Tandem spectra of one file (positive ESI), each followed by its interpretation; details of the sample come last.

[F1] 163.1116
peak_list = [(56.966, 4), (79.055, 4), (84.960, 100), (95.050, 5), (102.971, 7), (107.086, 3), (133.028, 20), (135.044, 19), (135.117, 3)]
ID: Composition C11H15O+; not identified further. This scan alone may not settle the call. Much of the strong signal is not assigned to this ion. RT 174 s.

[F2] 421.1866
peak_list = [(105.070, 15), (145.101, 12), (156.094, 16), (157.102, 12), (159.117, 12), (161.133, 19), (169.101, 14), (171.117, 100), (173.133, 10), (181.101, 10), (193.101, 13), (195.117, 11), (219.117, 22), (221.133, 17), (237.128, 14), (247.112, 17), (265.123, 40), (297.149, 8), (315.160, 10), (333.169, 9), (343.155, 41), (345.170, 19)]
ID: Ion C22H29O8+, likely [M+H]+ of C22H28O8; structure open. RT 188 s.
Peak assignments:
- m/z 105.070 C8H9+
- m/z 145.101 C11H13+
- m/z 157.102 C12H13+
- m/z 159.117 C12H15+
- m/z 161.133 C12H17+
- m/z 169.101 C13H13+
- m/z 171.117 C13H15+
- m/z 173.133 C13H17+
- m/z 181.101 C14H13+
- m/z 193.101 C15H13+
- m/z 195.117 C15H15+
- m/z 219.117 C17H15+
- m/z 221.133 C17H17+
- m/z 237.128 C17H17O+
- m/z 297.149 C19H21O3+
- m/z 315.160 C19H23O4+
- m/z 333.169 C19H25O5+ loss of C3H4O3
- m/z 343.155 C20H23O5+ loss of C2H6O3
- m/z 345.170 C20H25O5+ loss of C2H4O3

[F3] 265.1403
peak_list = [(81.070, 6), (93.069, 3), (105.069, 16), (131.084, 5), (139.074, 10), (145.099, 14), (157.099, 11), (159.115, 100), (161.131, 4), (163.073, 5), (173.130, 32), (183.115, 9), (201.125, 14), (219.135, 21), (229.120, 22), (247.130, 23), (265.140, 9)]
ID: Tentative composition C13H22NaO4+. Another ion of the same compound would help confirm this. RT 179 s.
Peak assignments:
- m/z 81.070 C6H9+
- m/z 139.074 C6H12NaO2+
- m/z 163.073 C8H12NaO2+
- m/z 201.125 C12H18NaO+ loss of CH2O2 + H2O
- m/z 219.135 C12H20NaO2+ loss of CH2O2
- m/z 247.130 C13H20NaO3+ loss of H2O
- m/z 265.140 C13H22NaO4+ (precursor)

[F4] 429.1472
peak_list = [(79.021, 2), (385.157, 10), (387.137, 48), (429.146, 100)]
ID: Tentative formulas, best first: C16H26N2NaO10+, score 0.13. Losses from the precursor: C2H2O to 387.137, CO2 to 385.157. RT 180 s.

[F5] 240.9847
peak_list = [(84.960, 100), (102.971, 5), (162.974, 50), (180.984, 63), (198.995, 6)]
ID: Likely inorganic or metal-containing ion. RT 181 s.

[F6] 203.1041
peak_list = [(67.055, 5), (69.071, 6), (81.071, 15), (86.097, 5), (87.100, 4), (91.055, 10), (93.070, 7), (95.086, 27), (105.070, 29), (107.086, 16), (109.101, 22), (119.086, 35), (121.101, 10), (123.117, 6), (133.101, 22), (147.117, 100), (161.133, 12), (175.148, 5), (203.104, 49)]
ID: Tentative composition C11H16NaO2+. This spectrum alone may not be enough to confirm it. RT 172 s.
Peak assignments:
- m/z 67.055 C5H7+
- m/z 69.071 C5H9+
- m/z 81.071 C6H9+
- m/z 91.055 C7H7+
- m/z 93.070 C7H9+
- m/z 95.086 C7H11+
- m/z 105.070 C8H9+ loss of C3H7NaO2
- m/z 107.086 C8H11+ loss of C3H5NaO2
- m/z 109.101 C8H13+ loss of C3H3NaO2
- m/z 119.086 C9H11+ loss of C2H5NaO2
- m/z 121.101 C9H13+ loss of C2H3NaO2
- m/z 123.117 C9H15+ loss of C2HNaO2
- m/z 133.101 C10H13+ loss of CH3NaO2
- m/z 203.104 C11H16NaO2+ (precursor)

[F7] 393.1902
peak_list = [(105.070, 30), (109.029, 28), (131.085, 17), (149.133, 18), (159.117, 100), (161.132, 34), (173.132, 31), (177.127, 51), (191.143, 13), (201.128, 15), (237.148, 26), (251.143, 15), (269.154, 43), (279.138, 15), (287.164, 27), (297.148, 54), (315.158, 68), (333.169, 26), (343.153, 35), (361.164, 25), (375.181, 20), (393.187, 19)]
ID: Ion C21H29O7+, likely [M+H]+ of C21H28O7; structure open. RT 171 s.
Peak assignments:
- m/z 105.070 C8H9+
- m/z 109.029 C6H5O2+
- m/z 131.085 C10H11+
- m/z 149.133 C11H17+
- m/z 159.117 C12H15+
- m/z 161.132 C12H17+
- m/z 173.132 C13H17+
- m/z 177.127 C12H17O+
- m/z 191.143 C13H19O+
- m/z 201.128 C14H17O+
- m/z 237.148 C14H21O3+
- m/z 251.143 C18H19O+
- m/z 269.154 C18H21O2+
- m/z 279.138 C19H19O2+
- m/z 287.164 C18H23O3+
- m/z 297.148 C19H21O3+ loss of C2H8O4
- m/z 315.158 C19H23O4+ loss of C2H6O3
- m/z 333.169 C19H25O5+ loss of C2H4O2
- m/z 343.153 C20H23O5+ loss of CH6O2
- m/z 361.164 C20H25O6+ loss of CH4O
- m/z 375.181 C21H27O6+ loss of H2O

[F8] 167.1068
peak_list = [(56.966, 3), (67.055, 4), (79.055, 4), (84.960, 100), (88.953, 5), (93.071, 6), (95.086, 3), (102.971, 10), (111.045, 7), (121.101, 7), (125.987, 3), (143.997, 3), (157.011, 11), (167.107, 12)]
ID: Tentative composition C10H15O2+. Much of the strong signal is not assigned to this ion. RT 187 s.

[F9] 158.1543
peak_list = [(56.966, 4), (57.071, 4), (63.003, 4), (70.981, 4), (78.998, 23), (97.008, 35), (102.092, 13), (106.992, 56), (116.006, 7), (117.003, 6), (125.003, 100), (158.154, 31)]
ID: Tentative composition C9H20NO+. This scan alone may not settle the call. Much of the strong signal is not assigned to this ion. RT 185 s.

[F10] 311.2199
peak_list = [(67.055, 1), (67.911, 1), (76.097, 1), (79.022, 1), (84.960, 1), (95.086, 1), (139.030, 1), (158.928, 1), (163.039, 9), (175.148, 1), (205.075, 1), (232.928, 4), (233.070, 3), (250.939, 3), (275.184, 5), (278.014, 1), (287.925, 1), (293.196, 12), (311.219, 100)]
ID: Small ions: 95.086 C7H11+, 67.055 C5H7+. RT 177 s.

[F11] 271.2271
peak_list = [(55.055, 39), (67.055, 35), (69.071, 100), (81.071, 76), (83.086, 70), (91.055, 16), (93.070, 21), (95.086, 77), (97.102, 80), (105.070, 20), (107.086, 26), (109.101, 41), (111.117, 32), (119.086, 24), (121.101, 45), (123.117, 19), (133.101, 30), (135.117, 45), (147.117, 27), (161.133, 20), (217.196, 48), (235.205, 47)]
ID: Composition C16H31O3+; not identified further. Class: Fatty Acyls. RT 178 s.
Peak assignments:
- m/z 55.055 C4H7+
- m/z 67.055 C5H7+
- m/z 69.071 C5H9+
- m/z 81.071 C6H9+
- m/z 83.086 C6H11+
- m/z 91.055 C7H7+
- m/z 93.070 C7H9+
- m/z 95.086 C7H11+
- m/z 97.102 C7H13+
- m/z 105.070 C8H9+
- m/z 107.086 C8H11+
- m/z 109.101 C8H13+
- m/z 111.117 C8H15+
- m/z 119.086 C9H11+
- m/z 121.101 C9H13+
- m/z 123.117 C9H15+
- m/z 133.101 C10H13+
- m/z 135.117 C10H15+
- m/z 147.117 C11H15+
- m/z 217.196 C16H25+ loss of 3 H2O
- m/z 235.205 C16H27O+ loss of 2 H2O

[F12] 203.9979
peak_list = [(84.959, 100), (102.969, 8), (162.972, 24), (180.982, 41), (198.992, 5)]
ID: Likely inorganic or metal-containing ion. RT 179 s.

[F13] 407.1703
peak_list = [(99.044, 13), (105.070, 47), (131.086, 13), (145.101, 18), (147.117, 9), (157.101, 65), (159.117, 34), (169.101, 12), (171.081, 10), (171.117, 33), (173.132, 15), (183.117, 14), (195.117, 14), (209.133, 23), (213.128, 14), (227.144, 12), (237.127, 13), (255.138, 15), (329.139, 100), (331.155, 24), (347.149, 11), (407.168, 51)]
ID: Ion C21H27O8+, likely [M+H]+ of C21H26O8; structure open. RT 183 s.
Peak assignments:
- m/z 99.044 C5H7O2+
- m/z 105.070 C8H9+
- m/z 131.086 C10H11+
- m/z 145.101 C11H13+
- m/z 147.117 C11H15+
- m/z 157.101 C12H13+
- m/z 159.117 C12H15+
- m/z 169.101 C13H13+
- m/z 171.081 C12H11O+
- m/z 171.117 C13H15+
- m/z 173.132 C13H17+
- m/z 183.117 C14H15+
- m/z 195.117 C15H15+
- m/z 209.133 C16H17+
- m/z 213.128 C15H17O+
- m/z 227.144 C16H19O+
- m/z 237.127 C17H17O+
- m/z 255.138 C17H19O2+
- m/z 329.139 C19H21O5+ loss of C2H6O3
- m/z 331.155 C19H23O5+ loss of C2H4O3
- m/z 347.149 C19H23O6+ loss of C2H4O2
- m/z 407.168 C21H27O8+ (precursor)

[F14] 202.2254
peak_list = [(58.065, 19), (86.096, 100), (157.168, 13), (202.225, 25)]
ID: Losses from the precursor: C2H7N to 157.168. Small ions: 86.096 C5H12N+. Possible markers: 86.096 (leucine or isoleucine immonium). RT 180 s.

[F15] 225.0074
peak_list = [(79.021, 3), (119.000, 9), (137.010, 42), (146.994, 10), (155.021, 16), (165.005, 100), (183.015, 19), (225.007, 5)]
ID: Tentative composition C7H10KN2O2S+. This scan alone may not settle the call. RT 181 s.

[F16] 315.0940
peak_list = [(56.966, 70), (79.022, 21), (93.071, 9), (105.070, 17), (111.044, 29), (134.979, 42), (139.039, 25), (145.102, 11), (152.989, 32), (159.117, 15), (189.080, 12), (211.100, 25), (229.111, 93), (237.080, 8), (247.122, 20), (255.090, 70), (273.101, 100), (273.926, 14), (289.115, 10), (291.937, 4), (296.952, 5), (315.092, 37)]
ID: Small ions: 105.070 C8H9+, 93.071 C7H9+. RT 184 s.

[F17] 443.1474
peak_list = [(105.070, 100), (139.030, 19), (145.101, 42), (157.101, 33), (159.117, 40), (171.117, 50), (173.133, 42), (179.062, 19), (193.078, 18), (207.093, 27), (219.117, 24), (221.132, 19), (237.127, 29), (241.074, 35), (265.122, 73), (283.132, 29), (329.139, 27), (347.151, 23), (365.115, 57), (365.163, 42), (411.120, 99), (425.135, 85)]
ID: Tentative composition C25H24NaO6+. Another ion of the same compound would help confirm this. RT 196 s.
Peak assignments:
- m/z 105.070 C8H9+
- m/z 145.101 C11H13+
- m/z 157.101 C12H13+
- m/z 159.117 C12H15+
- m/z 173.133 C13H17+
- m/z 365.115 C23H18NaO3+ loss of C2H6O3
- m/z 411.120 C24H20NaO5+ loss of CH4O
- m/z 425.135 C25H22NaO5+ loss of H2O

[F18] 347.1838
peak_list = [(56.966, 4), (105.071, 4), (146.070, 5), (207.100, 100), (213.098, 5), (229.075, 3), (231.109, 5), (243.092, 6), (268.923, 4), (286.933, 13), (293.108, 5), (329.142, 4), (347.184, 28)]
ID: Tentative composition C20H27O5+. This scan alone may not settle the call. RT 201 s.

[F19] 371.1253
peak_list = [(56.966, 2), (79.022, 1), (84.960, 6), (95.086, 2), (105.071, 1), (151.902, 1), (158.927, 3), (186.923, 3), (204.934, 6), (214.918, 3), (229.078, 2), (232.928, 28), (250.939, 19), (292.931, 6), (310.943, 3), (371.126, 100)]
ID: Composition C19H24KO5+; not identified further. Another ion of the same compound would help confirm this. RT 192 s.

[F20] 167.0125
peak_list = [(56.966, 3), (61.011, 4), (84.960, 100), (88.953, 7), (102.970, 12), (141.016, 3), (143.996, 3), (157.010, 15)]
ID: Reads as calcium adduct ion (CaC5H7N2O2+). RT 176 s.

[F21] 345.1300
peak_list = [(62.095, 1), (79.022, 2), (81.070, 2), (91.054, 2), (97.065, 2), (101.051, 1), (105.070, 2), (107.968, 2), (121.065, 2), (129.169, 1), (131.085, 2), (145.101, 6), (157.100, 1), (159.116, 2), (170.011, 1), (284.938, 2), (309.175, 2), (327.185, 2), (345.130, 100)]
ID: Tentative formulas, best first: C14H21N2O8+, score 0.22. Small ions: 81.070 C6H9+. RT 176 s.

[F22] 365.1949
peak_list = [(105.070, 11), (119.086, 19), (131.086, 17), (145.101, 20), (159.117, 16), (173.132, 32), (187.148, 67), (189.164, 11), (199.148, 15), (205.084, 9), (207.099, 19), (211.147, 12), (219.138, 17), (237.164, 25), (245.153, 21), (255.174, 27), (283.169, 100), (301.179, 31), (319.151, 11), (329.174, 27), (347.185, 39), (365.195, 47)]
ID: Ion C20H29O6+, likely [M+H]+ of C20H28O6; structure open. RT 173 s.
Peak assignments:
- m/z 105.070 C8H9+
- m/z 119.086 C9H11+
- m/z 131.086 C10H11+
- m/z 145.101 C11H13+
- m/z 159.117 C12H15+
- m/z 173.132 C13H17+
- m/z 187.148 C14H19+
- m/z 189.164 C14H21+
- m/z 199.148 C15H19+
- m/z 219.138 C14H19O2+
- m/z 237.164 C18H21+
- m/z 245.153 C16H21O2+
- m/z 255.174 C18H23O+
- m/z 283.169 C19H23O2+ loss of CH6O4
- m/z 301.179 C19H25O3+ loss of CH2O2 + H2O
- m/z 329.174 C20H25O4+ loss of 2 H2O
- m/z 347.185 C20H27O5+ loss of H2O
- m/z 365.195 C20H29O6+ (precursor)

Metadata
Organism: Tabernaemontana coffeoides
Instrument: Q Exactive
Material: leaves
Method: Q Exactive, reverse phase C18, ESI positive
Extract: ethyl acetate (100%)
Study: sdiv ecometabolomics toydataset
